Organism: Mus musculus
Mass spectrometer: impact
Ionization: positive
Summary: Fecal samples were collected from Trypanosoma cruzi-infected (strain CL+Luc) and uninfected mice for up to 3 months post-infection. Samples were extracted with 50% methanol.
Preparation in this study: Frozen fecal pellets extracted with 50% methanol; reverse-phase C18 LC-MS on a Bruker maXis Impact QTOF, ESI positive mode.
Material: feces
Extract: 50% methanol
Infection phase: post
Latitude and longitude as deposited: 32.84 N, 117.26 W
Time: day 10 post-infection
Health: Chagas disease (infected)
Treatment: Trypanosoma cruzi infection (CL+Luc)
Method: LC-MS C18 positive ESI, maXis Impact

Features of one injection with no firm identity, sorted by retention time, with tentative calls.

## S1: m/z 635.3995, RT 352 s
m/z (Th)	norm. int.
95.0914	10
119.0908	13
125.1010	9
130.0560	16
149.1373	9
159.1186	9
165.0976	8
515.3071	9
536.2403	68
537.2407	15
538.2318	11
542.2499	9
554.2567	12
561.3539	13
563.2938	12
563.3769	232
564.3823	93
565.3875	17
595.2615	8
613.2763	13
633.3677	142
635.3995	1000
The ion is C30H60NaO12+. Another ion of the same compound would help confirm this.

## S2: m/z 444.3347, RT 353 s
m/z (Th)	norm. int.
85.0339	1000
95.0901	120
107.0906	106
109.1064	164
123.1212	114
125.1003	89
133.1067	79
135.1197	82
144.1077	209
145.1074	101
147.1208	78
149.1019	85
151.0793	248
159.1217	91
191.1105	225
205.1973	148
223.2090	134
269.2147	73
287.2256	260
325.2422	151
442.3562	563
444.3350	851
Tentative composition C24H46NO6+. Much of the strong signal is not assigned to this ion.

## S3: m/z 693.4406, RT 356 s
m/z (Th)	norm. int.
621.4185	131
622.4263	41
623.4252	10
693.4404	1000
Ion C33H66NaO13+, likely [M+Na]+ of C33H66O13; structure open. Another ion of the same compound would help confirm this. Estimated probability 0.77.

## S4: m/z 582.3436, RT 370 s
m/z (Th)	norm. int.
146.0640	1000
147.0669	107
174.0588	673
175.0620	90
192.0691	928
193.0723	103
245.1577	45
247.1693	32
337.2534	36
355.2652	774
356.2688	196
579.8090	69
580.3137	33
Tentative composition C34H48NO7+. This scan alone may not settle the call. Much of the strong signal is not assigned to this ion.

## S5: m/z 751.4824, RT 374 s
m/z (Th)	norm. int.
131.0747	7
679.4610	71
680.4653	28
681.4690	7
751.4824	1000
Tentative composition C36H72NaO14+. Another ion of the same compound would help confirm this. Estimated probability 0.68.

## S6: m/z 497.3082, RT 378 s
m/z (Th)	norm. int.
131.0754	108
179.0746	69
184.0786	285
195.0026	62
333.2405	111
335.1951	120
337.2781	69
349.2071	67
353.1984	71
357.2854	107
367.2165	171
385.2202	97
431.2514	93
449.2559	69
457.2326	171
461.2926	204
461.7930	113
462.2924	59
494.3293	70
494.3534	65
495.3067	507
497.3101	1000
Not annotated.

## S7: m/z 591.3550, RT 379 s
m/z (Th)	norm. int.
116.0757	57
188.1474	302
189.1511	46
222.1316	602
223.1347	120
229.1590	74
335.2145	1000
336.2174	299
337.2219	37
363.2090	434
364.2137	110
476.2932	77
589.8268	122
Assigned ions: 476.2932 C29H38N3O3+, 335.2145 C22H27N2O+, 222.1316 C16H16N+. Tentative composition C34H47N4O5+. Estimated probability 0.63.

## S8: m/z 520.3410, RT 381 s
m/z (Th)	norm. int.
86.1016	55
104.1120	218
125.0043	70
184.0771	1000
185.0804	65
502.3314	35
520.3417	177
Ion C26H51NO7P+, likely [M+H]+ of C26H50NO7P; structure open. Estimated probability 0.98.
